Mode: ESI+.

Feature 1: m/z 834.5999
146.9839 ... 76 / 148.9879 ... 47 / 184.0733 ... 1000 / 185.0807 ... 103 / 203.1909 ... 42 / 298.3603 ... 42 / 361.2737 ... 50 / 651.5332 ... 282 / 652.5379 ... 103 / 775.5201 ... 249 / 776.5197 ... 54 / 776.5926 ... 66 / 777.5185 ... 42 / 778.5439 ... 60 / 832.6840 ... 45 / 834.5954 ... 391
Likely formula C48H84NO8P ([M+H]+, ion C48H85NO8P+). Likely class: Glycerophospholipids. Estimated probability 0.96. tR 10.8 min.
Annotated peaks: 834.5954 = C48H85NO8P+ precursor; 776.5926 = C46H83NO6P+ (C2H2O2 lost); 776.5197 = C44H75NO8P+ (C4H10 lost); 775.5201 = C45H76O8P+ (C3H9N lost); 361.2737 = C23H37O3+; 185.0807 = C9H13O4+; 146.9839 = C4H4O4P+

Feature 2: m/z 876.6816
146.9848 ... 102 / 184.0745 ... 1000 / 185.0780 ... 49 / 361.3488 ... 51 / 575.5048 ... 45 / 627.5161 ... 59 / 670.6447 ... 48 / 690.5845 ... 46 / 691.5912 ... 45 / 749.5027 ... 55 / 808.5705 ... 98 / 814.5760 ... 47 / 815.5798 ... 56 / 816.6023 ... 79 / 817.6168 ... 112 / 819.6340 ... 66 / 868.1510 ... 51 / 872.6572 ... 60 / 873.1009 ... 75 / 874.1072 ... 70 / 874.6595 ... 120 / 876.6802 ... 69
Probably PC O-44:6, C52H94NO7P, as [M+H]+. Estimated probability 0.77. tR 11.0 min.
Annotated peaks: 876.6802 = C52H95NO7P+ precursor; 146.9848 = C4H4O4P+

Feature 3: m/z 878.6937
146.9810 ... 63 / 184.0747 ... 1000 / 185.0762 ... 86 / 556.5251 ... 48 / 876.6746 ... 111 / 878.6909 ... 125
Likely formula C52H96NO7P ([M+H]+, ion C52H97NO7P+). Estimated probability 0.84. tR 10.3 min.
Annotated peaks: 878.6909 = C52H97NO7P+ precursor; 556.5251 = C34H70NO4+

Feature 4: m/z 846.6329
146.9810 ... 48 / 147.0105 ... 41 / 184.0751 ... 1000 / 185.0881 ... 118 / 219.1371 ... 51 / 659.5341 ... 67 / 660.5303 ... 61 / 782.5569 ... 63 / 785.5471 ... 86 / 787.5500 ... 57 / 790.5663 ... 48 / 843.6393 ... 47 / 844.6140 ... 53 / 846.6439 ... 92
A weak lead: PC O-42:7, C50H88NO7P, [M+H]+. A better scan would help confirm this. Estimated probability 0.67. tR 10.6 min.
Annotated peaks: 846.6439 = C50H89NO7P+ precursor; 660.5303 = C37H75NO6P+; 659.5341 = C38H76O6P+; 219.1371 = C14H19O2+

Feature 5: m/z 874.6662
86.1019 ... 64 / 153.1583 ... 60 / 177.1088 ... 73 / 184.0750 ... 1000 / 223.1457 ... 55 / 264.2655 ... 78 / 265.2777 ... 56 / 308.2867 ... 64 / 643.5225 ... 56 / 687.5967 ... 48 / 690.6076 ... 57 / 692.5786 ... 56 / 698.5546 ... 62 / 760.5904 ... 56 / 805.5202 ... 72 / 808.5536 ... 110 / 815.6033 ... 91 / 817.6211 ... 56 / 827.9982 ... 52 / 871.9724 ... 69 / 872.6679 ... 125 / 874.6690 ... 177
Likely formula C52H92NO7P ([M+H]+, ion C52H93NO7P+). Likely class: Glycerophospholipids. Estimated probability 0.77. tR 10.5 min.
Annotated peaks: 874.6690 = C52H93NO7P+ precursor; 643.5225 = C41H72O3P+; 223.1457 = C10H24O3P+

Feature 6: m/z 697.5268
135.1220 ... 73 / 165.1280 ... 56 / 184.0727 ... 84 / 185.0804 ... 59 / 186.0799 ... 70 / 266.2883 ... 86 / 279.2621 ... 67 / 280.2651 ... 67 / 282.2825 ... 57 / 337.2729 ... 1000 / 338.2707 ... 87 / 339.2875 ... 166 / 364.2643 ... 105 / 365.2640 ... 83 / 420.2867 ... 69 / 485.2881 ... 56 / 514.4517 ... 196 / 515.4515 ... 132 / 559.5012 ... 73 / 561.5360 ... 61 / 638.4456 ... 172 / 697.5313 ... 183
A weak lead: SM 32:1;O2, C37H75N2O6P, [M+Na]+. A better scan would help confirm this. Estimated probability 0.69. tR 10.0 min.
Annotated peaks: 697.5313 = C37H75N2NaO6P+ precursor; 638.4456 = C34H66NNaO6P+ (C3H9N lost); 515.4515 = C31H60N2NaO2+; 364.2643 = C25H34NO+; 165.1280 = C11H17O+

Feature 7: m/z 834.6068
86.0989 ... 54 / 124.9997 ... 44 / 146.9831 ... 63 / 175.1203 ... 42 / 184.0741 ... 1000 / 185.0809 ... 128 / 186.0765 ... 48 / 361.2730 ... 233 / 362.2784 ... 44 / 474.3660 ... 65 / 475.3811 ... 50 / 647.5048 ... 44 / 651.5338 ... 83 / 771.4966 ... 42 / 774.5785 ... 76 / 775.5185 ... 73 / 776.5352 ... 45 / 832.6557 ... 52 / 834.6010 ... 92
Ion formula probably C47H90KNO6P+. Another ion of the same compound would help confirm this. Estimated probability 0.63. tR 10.2 min.
Annotated peaks: 776.5352 = C43H80KNO6P+ (C4H10 lost); 361.2730 = C23H37O3+

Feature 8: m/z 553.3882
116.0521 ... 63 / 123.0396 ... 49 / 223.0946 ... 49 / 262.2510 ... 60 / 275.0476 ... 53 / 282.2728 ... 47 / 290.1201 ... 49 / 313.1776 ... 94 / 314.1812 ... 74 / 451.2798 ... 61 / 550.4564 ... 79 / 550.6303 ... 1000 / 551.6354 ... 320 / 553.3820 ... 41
Ion formula probably C30H58NaO5S+. A better scan would help confirm this. Some main peaks are unassigned, so the spectrum may be mixed. tR 10.9 min.

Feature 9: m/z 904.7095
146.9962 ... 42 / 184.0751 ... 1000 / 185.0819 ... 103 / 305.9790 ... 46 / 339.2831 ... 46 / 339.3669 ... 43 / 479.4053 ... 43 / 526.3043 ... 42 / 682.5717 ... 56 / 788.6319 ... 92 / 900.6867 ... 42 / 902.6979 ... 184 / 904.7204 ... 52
Likely formula C54H98NO7P ([M+H]+, ion C54H99NO7P+). Likely class: Glycerophospholipids. Estimated probability 0.85. tR 10.1 min.
Annotated peaks: 904.7204 = C54H99NO7P+ precursor; 479.4053 = C30H55O4+

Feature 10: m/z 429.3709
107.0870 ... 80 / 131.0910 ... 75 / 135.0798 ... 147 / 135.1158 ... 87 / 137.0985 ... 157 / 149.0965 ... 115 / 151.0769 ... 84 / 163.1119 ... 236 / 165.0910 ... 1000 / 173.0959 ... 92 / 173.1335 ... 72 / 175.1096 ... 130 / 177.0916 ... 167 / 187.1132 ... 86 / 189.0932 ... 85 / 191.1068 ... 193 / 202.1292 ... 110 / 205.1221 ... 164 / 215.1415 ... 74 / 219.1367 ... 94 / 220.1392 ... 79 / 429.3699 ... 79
Ion formula probably C29H49O2+. Likely class: Prenol lipids. Estimated probability 0.75. tR 11.0 min.
Annotated peaks: 429.3699 = C29H49O2+ precursor; 219.1367 = C14H19O2+; 215.1415 = C15H19O+; 205.1221 = C13H17O2+; 191.1068 = C12H15O2+; 177.0916 = C11H13O2+; 173.0959 = C12H13O+; 165.0910 = C10H13O2+; 163.1119 = C11H15O+; 149.0965 = C10H13O+; 135.1158 = C10H15+; 135.0798 = C9H11O+
Chance of each structure for C29H48O2 [M+H]+: C=C(C)CCCC(C)CCCC(C)CCCC1(C)CCc2c(C)c(O)c(C)c(C)c2O1, p=0.30; C=C(C)C(CCC(C)CCCC(C)C)CCC1(C)CCc2c(C)c(O)c(C)c(C)c2O1, p=0.05; none of these, p=0.65

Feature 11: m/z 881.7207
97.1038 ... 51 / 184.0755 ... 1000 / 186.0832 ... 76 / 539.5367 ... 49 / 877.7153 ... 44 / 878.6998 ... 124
A weak lead: PC O-44:4, C52H98NO7P, [M+H]+. What was isolated is the M+1 isotope of that ion. Estimated probability 0.57. tR 10.5 min.

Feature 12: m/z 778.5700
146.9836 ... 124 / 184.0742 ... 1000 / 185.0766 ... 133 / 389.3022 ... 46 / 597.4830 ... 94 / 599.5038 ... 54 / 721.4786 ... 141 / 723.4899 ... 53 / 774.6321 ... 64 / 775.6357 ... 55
Likely formula C45H80NO7P ([M+H]+, ion C45H81NO7P+). Estimated probability 0.74. tR 10.6 min.
Annotated peaks: 599.5038 = C39H67O4+; 389.3022 = C25H41O3+; 146.9836 = C4H4O4P+

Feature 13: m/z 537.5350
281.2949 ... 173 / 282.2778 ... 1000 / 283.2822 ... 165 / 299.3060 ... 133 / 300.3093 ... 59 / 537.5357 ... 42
[M+H]+ of C34H68N2O2; a weak lead is N-[2-(hexadecanoylamino)ethyl]hexadecanamide, CCCCCCCCCCCCCCCC(=O)NCCNC(=O)CCCCCCCCCCCCCCC or something close to it. Estimated probability 0.68. tR 10.1 min.
Annotated peaks: 537.5357 = C34H69N2O2+ precursor; 299.3060 = C18H39N2O+; 282.2778 = C18H36NO+; 281.2949 = C18H37N2+
Chance of each structure for C34H68N2O2 [M+H]+: N-[2-(hexadecanoylamino)ethyl]hexadecanamide, CCCCCCCCCCCCCCCC(=O)NCCNC(=O)CCCCCCCCCCCCCCC, p=0.68; none of these, p=0.32

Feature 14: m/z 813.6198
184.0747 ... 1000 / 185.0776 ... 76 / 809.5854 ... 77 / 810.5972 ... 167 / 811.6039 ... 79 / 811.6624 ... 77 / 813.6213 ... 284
Probably PC 38:3, C46H86NO8P, as [M+H]+. What was isolated is the M+1 isotope of that ion. Estimated probability 0.81. tR 10.4 min.

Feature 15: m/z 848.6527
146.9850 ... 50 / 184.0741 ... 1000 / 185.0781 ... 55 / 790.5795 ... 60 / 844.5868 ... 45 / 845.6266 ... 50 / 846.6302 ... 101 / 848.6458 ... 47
A weak lead: PC O-42:6, C50H90NO7P, [M+H]+. A better scan would help confirm this. Estimated probability 0.69. tR 11.0 min.
Annotated peaks: 848.6458 = C50H91NO7P+ precursor; 146.9850 = C4H4O4P+

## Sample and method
Species: Homo sapiens
Instrument: maXis
Material: sputum
Method: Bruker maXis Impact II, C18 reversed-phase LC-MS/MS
Clinical group: cystic fibrosis
Extract: ethyl acetate and methanol
Project: Longitudinal CF Sputum Samples
Repository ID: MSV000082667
